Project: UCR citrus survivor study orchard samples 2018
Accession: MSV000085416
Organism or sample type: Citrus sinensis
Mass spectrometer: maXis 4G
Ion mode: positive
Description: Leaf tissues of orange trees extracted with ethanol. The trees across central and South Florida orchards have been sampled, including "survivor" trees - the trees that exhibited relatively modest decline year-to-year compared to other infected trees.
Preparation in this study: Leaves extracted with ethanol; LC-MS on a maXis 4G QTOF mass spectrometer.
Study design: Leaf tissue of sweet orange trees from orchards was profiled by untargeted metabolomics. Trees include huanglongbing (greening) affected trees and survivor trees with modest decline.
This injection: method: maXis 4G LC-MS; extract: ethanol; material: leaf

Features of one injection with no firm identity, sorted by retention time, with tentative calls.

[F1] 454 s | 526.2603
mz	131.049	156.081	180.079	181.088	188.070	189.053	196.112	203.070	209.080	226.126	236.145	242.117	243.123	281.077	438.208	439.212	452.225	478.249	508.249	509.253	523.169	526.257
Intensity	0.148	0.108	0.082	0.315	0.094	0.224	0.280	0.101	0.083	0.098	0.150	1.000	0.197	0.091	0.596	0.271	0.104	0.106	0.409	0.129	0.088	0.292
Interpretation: Neutral losses: H2O to 508.249. Low-mass fragments fit 156.081 C11H10N+. Formula: undetermined. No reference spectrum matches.

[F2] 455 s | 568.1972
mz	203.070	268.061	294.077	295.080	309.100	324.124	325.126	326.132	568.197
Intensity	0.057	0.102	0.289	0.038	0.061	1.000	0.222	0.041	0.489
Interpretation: Tentatively Cn1c2c(OC3c4c(ccc5ccc(=O)oc45)OC(C)(C)C3O)cccc2c(=O)c2c(O)cc3c(c21)C=CC(C)(C)O3 (C33H29NO8, [M+H]+).
Candidates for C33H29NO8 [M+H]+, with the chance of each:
- Cn1c2c(OC3c4c(ccc5ccc(=O)oc45)OC(C)(C)C3O)cccc2c(=O)c2c(O)cc3c(c21)C=CC(C)(C)O3: 0.63
- none of these: 0.37
Annotated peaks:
- 203.070 = C12H11O3+
- 268.061 = C15H10NO4+
- 324.124 = C19H18NO4+
- 568.197 = C33H30NO8+ (precursor)

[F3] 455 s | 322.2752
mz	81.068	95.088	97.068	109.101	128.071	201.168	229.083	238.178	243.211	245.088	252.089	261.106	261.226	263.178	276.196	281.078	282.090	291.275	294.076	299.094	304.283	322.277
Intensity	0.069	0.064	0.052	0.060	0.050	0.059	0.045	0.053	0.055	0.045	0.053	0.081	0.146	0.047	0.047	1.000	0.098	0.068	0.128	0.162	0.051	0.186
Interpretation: Composition C20H36NO2+; not identified further. A better scan would help confirm this. Some main peaks are unassigned, so the spectrum may be mixed.

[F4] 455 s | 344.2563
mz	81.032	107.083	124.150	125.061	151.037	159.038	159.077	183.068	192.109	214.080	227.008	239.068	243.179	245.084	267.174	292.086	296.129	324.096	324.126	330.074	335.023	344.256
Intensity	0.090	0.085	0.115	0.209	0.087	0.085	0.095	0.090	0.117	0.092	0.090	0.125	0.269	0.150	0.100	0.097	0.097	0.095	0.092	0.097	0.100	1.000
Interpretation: Composition C20H35NNaO2+; not identified further. This ion alone may not settle the call.

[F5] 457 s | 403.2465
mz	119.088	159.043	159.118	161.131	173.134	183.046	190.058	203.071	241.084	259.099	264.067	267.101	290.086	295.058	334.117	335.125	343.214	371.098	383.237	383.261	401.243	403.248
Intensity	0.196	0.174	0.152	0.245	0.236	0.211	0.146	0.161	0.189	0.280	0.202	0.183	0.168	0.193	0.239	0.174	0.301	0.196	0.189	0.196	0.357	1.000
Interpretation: Tentative composition C22H36NaO5+. A better scan would help confirm this. Some main peaks are unassigned, so the spectrum may be mixed.

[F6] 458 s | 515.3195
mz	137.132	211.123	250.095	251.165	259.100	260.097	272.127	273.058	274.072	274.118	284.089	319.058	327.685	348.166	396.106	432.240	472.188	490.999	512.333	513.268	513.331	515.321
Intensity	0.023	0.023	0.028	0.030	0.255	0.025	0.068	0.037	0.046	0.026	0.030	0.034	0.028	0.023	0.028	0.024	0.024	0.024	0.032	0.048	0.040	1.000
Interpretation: Formula: undetermined. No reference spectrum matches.

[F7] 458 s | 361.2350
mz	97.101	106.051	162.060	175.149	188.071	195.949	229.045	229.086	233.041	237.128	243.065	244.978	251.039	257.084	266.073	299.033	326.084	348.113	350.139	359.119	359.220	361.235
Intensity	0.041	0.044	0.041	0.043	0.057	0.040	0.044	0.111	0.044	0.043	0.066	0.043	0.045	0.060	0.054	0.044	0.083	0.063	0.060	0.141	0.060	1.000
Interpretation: Tentative composition C20H34NaO4+. A better scan would help confirm this.

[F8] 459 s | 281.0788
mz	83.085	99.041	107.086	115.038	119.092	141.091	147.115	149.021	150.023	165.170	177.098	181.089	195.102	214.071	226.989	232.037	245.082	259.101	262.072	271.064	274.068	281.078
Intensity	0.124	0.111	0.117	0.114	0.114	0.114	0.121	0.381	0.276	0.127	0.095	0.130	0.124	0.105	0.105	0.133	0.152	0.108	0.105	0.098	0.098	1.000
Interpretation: Low-mass fragments fit 141.091 C8H13O2+, 83.085 C6H11+. Formula: undetermined. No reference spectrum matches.

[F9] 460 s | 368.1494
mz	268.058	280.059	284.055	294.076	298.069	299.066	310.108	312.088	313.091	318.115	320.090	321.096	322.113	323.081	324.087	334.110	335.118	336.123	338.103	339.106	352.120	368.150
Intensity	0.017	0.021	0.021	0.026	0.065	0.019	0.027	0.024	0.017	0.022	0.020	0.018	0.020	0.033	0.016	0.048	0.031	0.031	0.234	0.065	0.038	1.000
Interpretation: Likely formula C21H21NO5 ([M+H]+, ion C21H22NO5+). A better scan would help confirm this.
Annotated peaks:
- 284.055 = C15H10NO5+ (C6H12 lost)
- 294.076 = C17H12NO4+ (C4H10O lost)
- 310.108 = C18H16NO4+ (C3H6O lost)
- 336.123 = C20H18NO4+ (CH4O lost)
- 338.103 = C19H16NO5+ (C2H6 lost)
- 368.150 = C21H22NO5+ (precursor)

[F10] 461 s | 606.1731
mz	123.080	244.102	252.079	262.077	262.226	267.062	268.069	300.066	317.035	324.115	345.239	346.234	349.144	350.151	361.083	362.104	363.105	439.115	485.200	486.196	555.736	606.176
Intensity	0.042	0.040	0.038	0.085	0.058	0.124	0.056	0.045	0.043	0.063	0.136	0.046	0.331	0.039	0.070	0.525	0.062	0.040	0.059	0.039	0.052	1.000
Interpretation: Composition C33H29NNaO9+; not identified further. A better scan would help confirm this.

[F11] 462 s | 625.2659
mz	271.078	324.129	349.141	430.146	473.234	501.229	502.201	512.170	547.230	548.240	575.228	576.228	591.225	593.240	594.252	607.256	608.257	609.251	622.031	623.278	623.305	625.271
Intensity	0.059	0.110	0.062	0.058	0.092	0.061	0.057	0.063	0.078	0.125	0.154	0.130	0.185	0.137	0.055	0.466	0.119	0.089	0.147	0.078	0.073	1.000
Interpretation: Neutral losses: H2O to 607.256, CH4O to 593.240. Formula: undetermined. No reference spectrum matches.

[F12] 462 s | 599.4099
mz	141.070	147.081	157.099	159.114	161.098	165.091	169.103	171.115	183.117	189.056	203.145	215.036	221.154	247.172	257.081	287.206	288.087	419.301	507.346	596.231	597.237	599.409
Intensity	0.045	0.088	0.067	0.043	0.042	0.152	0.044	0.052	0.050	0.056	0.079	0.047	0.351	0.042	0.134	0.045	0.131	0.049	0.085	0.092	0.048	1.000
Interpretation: Tentative composition C40H55O4+.

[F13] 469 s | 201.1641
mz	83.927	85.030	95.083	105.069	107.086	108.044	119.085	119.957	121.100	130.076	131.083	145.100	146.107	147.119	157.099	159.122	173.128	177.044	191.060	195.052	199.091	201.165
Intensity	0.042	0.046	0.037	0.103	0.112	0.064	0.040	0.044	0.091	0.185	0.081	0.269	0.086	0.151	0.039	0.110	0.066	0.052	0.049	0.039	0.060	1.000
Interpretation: Composition C15H21+; not identified further.

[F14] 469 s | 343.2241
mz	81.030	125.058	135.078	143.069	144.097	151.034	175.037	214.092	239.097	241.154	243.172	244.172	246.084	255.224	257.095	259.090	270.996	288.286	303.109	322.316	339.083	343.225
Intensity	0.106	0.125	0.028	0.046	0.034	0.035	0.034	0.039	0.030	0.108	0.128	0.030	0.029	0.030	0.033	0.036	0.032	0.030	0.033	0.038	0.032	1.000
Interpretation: Composition C20H32NaO3+; not identified further. A better scan would help confirm this.

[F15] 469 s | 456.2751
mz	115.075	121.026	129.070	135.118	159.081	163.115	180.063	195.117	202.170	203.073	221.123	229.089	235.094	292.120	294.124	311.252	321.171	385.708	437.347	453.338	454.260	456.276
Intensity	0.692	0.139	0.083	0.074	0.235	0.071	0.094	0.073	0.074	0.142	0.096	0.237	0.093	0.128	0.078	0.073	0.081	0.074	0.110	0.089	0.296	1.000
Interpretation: Tentative composition C27H38NO5+.

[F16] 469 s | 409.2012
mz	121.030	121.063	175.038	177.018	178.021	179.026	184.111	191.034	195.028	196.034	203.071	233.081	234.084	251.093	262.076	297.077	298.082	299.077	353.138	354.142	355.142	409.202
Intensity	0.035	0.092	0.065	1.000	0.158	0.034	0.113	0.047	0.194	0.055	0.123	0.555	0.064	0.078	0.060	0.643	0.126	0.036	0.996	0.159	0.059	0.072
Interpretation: Likely formula C25H28O5 ([M+H]+, ion C25H29O5+). A better scan would help confirm this.
Annotated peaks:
- 175.038 = C10H7O3+
- 177.018 = C9H5O4+
- 191.034 = C10H7O4+
- 203.071 = C12H11O3+
- 233.081 = C13H13O4+
- 353.138 = C21H21O5+ (C4H8 lost)
- 409.202 = C25H29O5+ (precursor)

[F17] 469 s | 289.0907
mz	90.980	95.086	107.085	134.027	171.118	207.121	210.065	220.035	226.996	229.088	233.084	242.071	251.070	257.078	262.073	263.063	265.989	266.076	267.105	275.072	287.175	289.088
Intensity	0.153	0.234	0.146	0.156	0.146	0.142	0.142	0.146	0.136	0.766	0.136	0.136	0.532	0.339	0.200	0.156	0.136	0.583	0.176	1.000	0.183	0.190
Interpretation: Formula: undetermined. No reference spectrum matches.

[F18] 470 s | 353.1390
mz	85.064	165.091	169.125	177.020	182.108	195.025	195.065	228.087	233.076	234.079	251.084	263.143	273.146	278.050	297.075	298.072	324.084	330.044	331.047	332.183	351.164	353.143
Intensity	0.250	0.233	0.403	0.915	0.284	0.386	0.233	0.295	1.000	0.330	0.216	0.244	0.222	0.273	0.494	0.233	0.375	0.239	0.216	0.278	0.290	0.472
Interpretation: Composition C21H21O5+; not identified further. A better scan would help confirm this. Some main peaks are unassigned, so the spectrum may be mixed.

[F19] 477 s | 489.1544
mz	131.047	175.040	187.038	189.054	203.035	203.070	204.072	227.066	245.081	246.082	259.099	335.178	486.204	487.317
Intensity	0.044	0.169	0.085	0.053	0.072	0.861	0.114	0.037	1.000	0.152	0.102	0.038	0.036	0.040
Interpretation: Tentative composition C28H25O8+. A better scan would help confirm this.
Annotated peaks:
- 175.040 = C10H7O3+
- 187.038 = C11H7O3+
- 189.054 = C11H9O3+
- 203.070 = C12H11O3+
- 245.081 = C14H13O4+

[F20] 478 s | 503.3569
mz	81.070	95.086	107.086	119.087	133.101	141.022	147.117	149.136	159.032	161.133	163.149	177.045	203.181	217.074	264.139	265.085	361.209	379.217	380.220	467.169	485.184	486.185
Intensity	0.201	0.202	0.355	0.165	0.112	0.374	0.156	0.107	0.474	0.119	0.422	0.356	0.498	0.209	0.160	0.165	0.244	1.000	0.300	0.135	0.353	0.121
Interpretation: Low-mass fragments fit 163.149 C12H19+, 161.133 C12H17+, 147.117 C11H15+, 133.101 C10H13+, 107.086 C8H11+, 95.086 C7H11+. Formula: undetermined. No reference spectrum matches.

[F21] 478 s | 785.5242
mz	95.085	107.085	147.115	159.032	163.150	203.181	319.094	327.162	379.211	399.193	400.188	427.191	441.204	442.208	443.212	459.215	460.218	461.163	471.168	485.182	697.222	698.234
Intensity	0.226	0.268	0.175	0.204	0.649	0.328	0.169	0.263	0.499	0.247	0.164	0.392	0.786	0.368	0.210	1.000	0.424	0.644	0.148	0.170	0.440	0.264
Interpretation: Low-mass fragments fit 107.085 C8H11+, 95.085 C7H11+. Formula: undetermined. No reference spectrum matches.

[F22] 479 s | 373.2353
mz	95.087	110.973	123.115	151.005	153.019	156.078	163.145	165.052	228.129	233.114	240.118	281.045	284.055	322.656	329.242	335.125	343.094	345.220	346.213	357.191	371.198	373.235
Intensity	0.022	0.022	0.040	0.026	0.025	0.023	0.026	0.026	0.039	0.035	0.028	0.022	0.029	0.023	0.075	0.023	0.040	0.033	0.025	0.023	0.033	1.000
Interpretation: Tentative composition C21H34NaO4+.
